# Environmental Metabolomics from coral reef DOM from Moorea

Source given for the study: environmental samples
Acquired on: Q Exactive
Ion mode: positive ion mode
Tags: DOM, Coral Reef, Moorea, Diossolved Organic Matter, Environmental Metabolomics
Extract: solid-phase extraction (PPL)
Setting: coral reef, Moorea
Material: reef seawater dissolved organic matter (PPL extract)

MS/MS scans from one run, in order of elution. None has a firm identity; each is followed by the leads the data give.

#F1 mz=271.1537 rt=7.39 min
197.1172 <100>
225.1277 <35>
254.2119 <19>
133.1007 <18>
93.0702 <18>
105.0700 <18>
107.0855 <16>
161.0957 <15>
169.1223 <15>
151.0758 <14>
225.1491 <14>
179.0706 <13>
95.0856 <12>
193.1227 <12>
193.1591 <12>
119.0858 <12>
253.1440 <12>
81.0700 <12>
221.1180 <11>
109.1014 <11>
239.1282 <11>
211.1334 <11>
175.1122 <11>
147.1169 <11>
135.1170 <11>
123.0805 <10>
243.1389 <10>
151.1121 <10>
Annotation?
Neutral losses: H2O to 253.1440, CH4O to 239.1282, CH2O2 to 225.1491, C6H10O5 to 109.1014. Ion C14H23O5+, likely [M+H]+ of C14H22O5; structure open.

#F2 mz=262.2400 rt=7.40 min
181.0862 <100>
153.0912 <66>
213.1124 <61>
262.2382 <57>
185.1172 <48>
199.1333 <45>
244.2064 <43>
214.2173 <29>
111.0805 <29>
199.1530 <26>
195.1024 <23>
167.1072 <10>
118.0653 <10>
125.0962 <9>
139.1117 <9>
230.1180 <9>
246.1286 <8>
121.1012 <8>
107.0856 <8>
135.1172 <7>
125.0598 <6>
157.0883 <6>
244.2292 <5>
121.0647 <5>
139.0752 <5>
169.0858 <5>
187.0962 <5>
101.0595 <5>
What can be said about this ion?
Not annotated.

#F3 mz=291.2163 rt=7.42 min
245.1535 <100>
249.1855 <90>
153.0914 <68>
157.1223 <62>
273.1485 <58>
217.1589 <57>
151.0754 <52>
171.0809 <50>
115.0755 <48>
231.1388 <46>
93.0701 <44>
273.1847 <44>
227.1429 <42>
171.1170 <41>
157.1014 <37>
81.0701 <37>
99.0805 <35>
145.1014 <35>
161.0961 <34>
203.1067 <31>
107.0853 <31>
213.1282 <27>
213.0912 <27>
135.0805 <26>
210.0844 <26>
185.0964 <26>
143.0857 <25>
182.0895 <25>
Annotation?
Best ion formula, uncertain: C15H31O5+. This scan alone may not settle the call.

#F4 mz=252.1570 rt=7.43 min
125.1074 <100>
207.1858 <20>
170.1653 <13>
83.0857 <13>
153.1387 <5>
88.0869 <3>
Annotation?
Composition C12H23NNaO3+; not identified further. This ion alone may not settle the call.

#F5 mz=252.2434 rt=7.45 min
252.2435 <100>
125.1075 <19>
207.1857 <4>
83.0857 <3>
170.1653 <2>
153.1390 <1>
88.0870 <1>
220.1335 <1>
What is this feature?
Neutral losses: C2H7N to 207.1857. [M+H]+ of C15H29N3; best candidate, uncertain: 2,3-dicyclohexyl-1,1-dimethylguanidine, CN(C)C(=NC1CCCCC1)NC1CCCCC1. Class: Organonitrogen compounds.
Ranked candidates for C15H29N3 [M+H]+: 2,3-dicyclohexyl-1,1-dimethylguanidine, CN(C)C(=NC1CCCCC1)NC1CCCCC1, p=0.51 | other, p=0.49

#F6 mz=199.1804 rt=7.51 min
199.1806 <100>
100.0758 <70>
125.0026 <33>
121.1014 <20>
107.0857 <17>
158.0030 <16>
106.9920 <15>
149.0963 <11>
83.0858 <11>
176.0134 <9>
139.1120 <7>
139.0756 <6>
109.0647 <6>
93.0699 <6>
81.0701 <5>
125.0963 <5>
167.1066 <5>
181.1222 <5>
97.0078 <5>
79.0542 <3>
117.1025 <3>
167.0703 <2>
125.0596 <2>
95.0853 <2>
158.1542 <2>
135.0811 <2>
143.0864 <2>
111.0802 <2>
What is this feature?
Ion C11H23N2O+, likely [M+H]+ of C11H22N2O; structure open. This scan alone may not settle the call.

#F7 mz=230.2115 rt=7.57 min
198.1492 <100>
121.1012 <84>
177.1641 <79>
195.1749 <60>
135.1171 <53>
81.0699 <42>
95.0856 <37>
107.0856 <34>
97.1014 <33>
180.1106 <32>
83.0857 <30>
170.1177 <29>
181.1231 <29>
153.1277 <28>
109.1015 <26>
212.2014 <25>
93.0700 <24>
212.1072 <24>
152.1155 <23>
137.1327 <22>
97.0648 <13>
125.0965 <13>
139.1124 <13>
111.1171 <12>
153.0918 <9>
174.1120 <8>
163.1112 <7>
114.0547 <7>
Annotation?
Neutral losses: H2O to 212.2014, H2O + NH3 to 195.1749. Composition C13H28NO2+; not identified further.

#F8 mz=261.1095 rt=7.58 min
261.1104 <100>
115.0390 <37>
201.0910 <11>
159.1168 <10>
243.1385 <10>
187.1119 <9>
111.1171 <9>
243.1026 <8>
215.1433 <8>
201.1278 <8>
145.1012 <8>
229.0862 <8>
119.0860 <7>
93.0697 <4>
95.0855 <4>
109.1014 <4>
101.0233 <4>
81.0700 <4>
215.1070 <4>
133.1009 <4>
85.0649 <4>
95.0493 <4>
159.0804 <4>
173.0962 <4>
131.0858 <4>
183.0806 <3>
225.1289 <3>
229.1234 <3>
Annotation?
Ion C13H18NaO4+, likely [M+Na]+ of C13H18O4; structure open.

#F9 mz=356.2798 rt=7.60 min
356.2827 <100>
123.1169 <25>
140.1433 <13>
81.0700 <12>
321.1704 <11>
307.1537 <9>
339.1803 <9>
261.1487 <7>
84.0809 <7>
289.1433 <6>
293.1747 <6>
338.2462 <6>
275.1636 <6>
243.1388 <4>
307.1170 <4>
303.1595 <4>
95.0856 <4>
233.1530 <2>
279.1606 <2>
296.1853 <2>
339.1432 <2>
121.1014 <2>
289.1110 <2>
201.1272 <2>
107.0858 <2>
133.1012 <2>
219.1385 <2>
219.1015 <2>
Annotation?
By mass alone: 140.1433 C9H18N+, 123.1169 C9H15+, 95.0856 C7H11+, 84.0809 C5H10N+, 81.0700 C6H9+. Tentative formulas, best first: C20H38NO4+ 0.15.

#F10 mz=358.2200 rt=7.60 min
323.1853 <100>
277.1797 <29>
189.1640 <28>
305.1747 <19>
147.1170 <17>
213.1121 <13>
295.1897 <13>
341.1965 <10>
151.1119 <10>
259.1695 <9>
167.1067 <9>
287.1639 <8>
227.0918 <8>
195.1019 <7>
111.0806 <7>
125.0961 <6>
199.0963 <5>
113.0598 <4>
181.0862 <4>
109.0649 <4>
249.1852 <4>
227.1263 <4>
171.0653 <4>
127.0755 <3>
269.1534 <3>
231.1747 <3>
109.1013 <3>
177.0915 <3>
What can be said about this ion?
By mass alone: 151.1119 C10H15O+, 147.1170 C11H15+, 125.0961 C8H13O+, 111.0806 C7H11O+.

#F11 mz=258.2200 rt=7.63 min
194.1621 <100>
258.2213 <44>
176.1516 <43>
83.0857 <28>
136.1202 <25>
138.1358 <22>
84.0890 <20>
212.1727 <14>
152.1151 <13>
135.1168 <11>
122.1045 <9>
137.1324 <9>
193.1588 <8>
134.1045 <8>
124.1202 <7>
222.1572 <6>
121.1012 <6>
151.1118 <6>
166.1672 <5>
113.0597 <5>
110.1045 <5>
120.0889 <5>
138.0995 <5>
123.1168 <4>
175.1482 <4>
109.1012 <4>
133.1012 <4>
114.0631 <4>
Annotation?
By mass alone: 137.1324 C10H17+, 135.1168 C10H15+, 121.1012 C9H13+, 83.0857 C6H11+.

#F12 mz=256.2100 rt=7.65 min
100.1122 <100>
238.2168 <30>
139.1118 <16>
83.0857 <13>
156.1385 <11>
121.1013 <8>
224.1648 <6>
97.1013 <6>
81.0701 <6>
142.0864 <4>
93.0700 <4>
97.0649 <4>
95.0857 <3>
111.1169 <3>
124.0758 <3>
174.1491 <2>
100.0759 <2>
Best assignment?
By mass alone: 100.1122 C6H14N+, 97.1013 C7H13+, 83.0857 C6H11+, 81.0701 C6H9+.

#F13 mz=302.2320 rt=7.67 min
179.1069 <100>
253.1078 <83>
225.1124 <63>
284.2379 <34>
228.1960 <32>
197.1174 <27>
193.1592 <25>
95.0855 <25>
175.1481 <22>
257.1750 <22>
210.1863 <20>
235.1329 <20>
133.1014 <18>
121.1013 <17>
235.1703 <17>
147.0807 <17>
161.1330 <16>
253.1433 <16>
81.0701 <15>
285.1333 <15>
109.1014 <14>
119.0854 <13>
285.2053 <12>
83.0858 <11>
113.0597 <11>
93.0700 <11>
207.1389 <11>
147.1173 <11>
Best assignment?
Neutral losses: NH3 to 285.2053, C2H7N to 257.1750. Best ion formula, uncertain: C16H32NO4+. This scan alone may not settle the call.

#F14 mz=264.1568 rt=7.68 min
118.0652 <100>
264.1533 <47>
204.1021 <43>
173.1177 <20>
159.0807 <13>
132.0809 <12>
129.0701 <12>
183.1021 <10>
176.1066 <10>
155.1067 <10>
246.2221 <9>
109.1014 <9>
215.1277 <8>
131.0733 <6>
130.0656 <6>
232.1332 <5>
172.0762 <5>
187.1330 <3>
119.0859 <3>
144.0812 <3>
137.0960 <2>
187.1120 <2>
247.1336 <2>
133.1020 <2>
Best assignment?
Ion C13H23NNaO3+, likely [M+Na]+ of C13H23NO3; structure open. This ion alone may not settle the call.

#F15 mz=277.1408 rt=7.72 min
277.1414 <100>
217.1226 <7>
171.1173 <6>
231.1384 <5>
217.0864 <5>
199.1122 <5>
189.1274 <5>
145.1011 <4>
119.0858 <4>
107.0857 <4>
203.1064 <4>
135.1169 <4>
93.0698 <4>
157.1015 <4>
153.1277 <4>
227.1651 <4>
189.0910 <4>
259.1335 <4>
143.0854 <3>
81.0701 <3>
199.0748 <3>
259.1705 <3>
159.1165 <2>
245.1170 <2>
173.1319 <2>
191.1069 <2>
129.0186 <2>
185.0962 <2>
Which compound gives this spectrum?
Ion C14H22NaO4+, likely [M+Na]+ of C14H22O4; structure open. This ion alone may not settle the call.

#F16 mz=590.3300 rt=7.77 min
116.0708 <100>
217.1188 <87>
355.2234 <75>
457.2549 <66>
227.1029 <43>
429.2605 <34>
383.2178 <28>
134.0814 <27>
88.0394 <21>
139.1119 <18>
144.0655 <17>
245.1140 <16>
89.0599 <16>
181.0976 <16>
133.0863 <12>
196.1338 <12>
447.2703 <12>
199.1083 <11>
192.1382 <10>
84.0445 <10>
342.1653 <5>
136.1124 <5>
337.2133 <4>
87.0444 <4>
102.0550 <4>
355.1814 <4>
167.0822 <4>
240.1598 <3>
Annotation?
By mass alone: 144.0655 C6H10NO3+, 139.1119 C9H15O+, 134.0814 C5H12NO3+, 116.0708 C5H10NO2+, 88.0394 C3H6NO2+. Tentative formulas, best first: C28H52N3O6S2+ 0.10.

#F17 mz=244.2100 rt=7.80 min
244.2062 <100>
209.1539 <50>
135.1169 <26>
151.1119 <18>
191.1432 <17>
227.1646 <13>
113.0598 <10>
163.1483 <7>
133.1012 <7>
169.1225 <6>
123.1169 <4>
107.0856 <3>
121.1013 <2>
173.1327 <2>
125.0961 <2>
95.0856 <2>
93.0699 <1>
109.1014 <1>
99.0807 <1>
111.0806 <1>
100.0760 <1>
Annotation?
Not annotated.

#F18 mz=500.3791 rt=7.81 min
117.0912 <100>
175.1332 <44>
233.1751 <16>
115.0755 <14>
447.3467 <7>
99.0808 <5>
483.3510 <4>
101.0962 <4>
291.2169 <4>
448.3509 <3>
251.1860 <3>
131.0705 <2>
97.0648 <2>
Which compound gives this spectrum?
Likely PPG (8), CC(O)COC(C)COC(C)COC(C)COC(C)COC(C)COC(C)COC(C)CO (C24H50O9, [M+NH4]+). Class: Organooxygen compounds.
Ranked candidates for C24H50O9 [M+NH4]+: PPG (8), CC(O)COC(C)COC(C)COC(C)COC(C)COC(C)COC(C)COC(C)CO, p=0.77 | OCCCOCCCOCCCOCCCOCCCOCCCOCCCOCCCO, p=0.05 | CC(O)COC(C)COC(C)COC(C)COCC(C)OCC(C)OCC(C)OCC(C)O, p=0.04 | other, p=0.14

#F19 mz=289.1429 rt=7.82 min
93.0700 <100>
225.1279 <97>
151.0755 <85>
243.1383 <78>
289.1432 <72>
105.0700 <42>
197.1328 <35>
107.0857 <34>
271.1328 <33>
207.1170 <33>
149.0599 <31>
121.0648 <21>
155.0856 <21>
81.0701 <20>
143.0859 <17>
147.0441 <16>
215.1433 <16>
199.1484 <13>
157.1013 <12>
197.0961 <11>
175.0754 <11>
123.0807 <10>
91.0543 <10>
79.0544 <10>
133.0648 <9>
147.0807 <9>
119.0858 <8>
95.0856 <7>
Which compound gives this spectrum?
Neutral losses: H2O to 271.1328, CH2O2 to 243.1383, CH2O2 + H2O to 225.1279, C6H10O4 to 143.0859. Ion C17H21O4+, likely [M+H]+ of C17H20O4; structure open.
